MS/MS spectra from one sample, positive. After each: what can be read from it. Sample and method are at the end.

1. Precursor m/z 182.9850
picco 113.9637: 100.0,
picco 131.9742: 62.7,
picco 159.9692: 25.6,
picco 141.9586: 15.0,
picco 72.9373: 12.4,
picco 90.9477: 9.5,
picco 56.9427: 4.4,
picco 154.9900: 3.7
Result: Likely inorganic or metal-containing ion. RT = 345 s

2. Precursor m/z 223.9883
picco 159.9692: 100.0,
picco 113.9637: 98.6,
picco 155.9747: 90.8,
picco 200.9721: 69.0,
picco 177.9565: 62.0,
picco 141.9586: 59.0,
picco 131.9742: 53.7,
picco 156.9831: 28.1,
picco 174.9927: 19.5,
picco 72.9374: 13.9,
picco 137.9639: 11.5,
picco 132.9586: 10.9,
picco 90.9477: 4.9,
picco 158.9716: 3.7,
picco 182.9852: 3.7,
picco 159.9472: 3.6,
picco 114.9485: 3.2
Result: Likely inorganic or metal-containing ion. RT = 357 s

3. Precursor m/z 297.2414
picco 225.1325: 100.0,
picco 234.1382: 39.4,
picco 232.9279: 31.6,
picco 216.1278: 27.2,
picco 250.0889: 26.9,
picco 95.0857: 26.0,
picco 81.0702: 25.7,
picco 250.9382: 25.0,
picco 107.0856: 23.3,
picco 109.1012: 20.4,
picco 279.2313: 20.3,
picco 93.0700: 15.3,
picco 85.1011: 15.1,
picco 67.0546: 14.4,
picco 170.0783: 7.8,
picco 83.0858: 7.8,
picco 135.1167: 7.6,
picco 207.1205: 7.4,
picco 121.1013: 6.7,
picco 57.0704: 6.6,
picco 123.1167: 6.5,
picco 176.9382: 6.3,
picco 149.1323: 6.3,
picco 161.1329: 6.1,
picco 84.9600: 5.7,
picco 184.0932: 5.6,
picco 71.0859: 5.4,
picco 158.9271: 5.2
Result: The ion is C18H33O3+. Much of the strong signal is not assigned to this ion. RT = 340 s

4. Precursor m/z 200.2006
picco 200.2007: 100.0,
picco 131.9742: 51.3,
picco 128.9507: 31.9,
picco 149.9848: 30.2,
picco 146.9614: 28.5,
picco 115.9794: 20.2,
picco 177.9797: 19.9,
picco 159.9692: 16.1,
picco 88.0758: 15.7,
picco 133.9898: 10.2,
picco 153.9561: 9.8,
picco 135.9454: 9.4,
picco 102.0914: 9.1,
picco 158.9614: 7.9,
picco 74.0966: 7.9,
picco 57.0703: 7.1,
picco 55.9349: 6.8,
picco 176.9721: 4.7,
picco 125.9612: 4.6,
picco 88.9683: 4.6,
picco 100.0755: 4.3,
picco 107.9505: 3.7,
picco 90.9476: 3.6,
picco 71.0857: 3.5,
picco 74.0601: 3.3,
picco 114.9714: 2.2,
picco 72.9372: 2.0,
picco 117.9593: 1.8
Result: The ion is C12H26NO+. This scan alone may not settle the call. Much of the strong signal is not assigned to this ion. RT = 357 s

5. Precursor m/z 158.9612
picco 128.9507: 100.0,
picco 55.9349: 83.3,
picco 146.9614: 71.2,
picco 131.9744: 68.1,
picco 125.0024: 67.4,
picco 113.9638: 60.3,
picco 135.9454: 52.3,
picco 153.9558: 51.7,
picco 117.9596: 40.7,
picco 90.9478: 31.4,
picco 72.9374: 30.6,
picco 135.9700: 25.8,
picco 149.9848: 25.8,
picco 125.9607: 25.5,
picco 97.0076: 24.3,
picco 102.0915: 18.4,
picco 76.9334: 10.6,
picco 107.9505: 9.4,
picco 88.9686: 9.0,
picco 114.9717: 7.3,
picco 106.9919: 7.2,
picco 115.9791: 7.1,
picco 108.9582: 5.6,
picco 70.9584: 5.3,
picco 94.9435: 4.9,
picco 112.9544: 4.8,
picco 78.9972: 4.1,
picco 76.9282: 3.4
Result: Likely inorganic or metal-containing ion. RT = 347 s

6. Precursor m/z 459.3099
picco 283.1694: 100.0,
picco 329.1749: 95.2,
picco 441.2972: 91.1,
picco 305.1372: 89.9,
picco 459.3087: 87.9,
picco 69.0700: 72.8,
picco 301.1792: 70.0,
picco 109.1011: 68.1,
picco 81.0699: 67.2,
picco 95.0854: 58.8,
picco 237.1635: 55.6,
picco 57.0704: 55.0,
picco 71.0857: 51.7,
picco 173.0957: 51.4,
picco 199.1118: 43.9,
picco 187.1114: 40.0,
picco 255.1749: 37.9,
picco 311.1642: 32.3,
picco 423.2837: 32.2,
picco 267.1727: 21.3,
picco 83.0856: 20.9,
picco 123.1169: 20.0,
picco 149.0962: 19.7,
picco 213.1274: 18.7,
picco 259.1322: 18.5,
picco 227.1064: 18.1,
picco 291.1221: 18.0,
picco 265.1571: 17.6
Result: Best ion formula, uncertain: C28H43O5+. RT = 359 s.
Peaks:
  459.3087: C28H43O5+ (precursor)
  329.1749: C20H25O4+
  305.1372: C17H21O5+
  301.1792: C19H25O3+
  291.1221: C16H19O5+
  283.1694: C19H23O2+
  259.1322: C16H19O3+
  255.1749: C18H23O+
  237.1635: C18H21+
  227.1064: C15H15O2+
  213.1274: C15H17O+
  199.1118: C14H15O+
  187.1114: C13H15O+
  173.0957: C12H13O+
  149.0962: C10H13O+
  123.1169: C9H15+
  109.1011: C8H13+
  95.0854: C7H11+
  83.0856: C6H11+
  81.0699: C6H9+
  71.0857: C5H11+
  69.0700: C5H9+
  57.0704: C4H9+

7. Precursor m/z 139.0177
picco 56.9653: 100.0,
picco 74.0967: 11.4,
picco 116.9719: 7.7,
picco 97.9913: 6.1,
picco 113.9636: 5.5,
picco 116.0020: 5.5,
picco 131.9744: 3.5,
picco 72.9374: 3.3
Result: Likely inorganic or metal-containing ion. RT = 357 s

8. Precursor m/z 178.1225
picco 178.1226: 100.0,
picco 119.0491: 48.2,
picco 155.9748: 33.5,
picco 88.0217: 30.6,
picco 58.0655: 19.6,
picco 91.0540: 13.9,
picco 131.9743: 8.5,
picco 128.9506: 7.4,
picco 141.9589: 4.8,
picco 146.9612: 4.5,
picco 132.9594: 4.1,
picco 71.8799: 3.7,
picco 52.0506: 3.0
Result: The ion is C11H16NO+. RT = 366 s

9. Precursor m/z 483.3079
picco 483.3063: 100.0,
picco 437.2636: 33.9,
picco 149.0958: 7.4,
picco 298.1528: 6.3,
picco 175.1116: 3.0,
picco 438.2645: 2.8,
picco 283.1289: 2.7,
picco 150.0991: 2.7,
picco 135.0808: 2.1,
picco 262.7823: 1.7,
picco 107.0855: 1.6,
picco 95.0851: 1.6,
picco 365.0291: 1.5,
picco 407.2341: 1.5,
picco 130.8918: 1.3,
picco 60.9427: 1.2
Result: The ion is C28H44NaO5+. This ion alone may not settle the call. RT = 340 s

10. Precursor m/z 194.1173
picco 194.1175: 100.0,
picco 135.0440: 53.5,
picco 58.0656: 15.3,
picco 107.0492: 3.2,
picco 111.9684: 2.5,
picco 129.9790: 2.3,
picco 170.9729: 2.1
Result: [M]+ of C11H16NO2; best candidate, uncertain: (4-carboxyphenyl)methyl-trimethylazanium, C[N+](C)(C)Cc1ccc(C(=O)O)cc1. RT = 347 s.
Ranked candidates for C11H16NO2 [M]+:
  0.58 (4-carboxyphenyl)methyl-trimethylazanium, C[N+](C)(C)Cc1ccc(C(=O)O)cc1
  0.06 (3-carboxyphenyl)methyl-trimethylazanium, C[N+](C)(C)Cc1cccc(C(=O)O)c1
  0.36 other
Peaks:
  194.1175: C11H16NO2+ (precursor)
  135.0440: C8H7O2+ (C3H9N lost)
  107.0492: C7H7O+ (C4H9NO lost)
  58.0656: C3H8N+

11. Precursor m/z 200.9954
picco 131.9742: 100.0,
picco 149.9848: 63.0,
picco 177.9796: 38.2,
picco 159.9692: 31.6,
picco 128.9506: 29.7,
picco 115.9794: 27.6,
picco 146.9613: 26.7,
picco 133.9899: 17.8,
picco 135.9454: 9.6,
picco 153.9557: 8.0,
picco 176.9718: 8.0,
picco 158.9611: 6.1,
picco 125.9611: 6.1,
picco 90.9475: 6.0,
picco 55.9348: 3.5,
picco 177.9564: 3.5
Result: Likely inorganic or metal-containing ion. RT = 362 s

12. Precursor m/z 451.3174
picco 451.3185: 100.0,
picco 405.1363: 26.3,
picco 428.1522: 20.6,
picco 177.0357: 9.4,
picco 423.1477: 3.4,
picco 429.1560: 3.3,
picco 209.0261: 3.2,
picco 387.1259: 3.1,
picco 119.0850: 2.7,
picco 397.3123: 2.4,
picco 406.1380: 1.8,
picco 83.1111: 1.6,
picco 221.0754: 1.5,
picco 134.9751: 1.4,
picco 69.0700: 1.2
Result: The ion is C28H44NaO3+. This ion alone may not settle the call. RT = 357 s

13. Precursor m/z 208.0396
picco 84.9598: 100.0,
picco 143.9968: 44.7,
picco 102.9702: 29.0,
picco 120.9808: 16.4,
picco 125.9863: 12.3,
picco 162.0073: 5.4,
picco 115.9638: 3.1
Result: Reads as calcium adduct ion (CaC7H10N3O2+). RT = 351 s

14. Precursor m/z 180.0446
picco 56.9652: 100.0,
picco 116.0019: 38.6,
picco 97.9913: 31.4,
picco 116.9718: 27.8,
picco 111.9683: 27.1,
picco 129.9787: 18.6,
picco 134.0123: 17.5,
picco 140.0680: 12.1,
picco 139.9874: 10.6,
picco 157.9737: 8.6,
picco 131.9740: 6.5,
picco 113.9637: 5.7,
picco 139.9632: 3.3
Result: Reads as calcium adduct ion (CaC6H10N3O+). RT = 369 s

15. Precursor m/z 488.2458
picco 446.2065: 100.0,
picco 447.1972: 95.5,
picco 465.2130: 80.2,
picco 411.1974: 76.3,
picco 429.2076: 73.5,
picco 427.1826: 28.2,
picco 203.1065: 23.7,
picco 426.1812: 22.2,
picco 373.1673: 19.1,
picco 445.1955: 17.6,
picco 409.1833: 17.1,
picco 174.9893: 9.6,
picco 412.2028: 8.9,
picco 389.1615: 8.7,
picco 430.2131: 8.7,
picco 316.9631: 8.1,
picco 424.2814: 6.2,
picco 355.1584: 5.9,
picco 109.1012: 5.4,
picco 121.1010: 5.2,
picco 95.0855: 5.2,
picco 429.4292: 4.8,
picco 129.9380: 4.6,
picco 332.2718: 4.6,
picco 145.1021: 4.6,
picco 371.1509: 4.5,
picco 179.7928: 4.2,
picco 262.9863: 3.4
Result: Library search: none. No formula scored well. Small ions: 121.1010 C9H13+, 109.1012 C8H13+, 95.0855 C7H11+. RT = 345 s

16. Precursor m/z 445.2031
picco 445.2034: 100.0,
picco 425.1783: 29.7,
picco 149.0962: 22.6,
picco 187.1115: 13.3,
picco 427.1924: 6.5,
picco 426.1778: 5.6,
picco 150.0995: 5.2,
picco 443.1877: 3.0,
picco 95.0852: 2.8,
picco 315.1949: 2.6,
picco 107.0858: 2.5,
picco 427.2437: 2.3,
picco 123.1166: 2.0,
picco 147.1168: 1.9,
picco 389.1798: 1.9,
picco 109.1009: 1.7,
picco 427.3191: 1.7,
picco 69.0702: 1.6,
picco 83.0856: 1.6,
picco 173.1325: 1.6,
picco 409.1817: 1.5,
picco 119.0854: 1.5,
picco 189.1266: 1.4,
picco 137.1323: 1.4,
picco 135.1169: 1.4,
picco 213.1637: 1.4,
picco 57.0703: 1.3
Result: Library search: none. Formula candidates: C25H33O5S+, score 0.16. Mass differences fit H2O to 427.1924. Small ions: 173.1325 C13H17+, 149.0962 C10H13O+, 147.1168 C11H15+, 123.1166 C9H15+, 109.1009 C8H13+, 107.0858 C8H11+, 95.0852 C7H11+, 83.0856 C6H11+, 69.0702 C5H9+. RT = 345 s

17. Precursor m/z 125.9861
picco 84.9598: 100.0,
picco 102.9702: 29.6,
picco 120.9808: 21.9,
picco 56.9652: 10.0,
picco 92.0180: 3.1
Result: Reads as calcium adduct ion (CaC3H4NO2+). RT = 359 s

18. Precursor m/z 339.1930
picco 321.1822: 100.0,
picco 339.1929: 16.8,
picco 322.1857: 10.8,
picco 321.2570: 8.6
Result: Likely formula C20H28O3 ([M+Na]+, ion C20H28NaO3+). RT = 348 s.
Ranked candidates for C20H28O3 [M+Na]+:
  0.45 CC(C)(O)c1ccc2c(c1)CCC1C(C)(C(=O)O)CCCC21C
  0.10 CC(C)c1ccc2c(c1)C(O)CC1C(C)(C(=O)O)CCCC21C
  0.45 other
Peaks:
  339.1929: C20H28NaO3+ (precursor)
  321.1822: C20H26NaO2+ (H2O lost)

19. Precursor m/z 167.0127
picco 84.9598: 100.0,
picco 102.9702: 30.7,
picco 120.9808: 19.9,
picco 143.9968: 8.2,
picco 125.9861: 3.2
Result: Likely inorganic or metal-containing ion. RT = 345 s

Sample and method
Species: Rattus norvegicus
Acquired on: maXis
Run details: material: feces; method: C18 reverse-phase LC-MS/MS, positive polarity
Title: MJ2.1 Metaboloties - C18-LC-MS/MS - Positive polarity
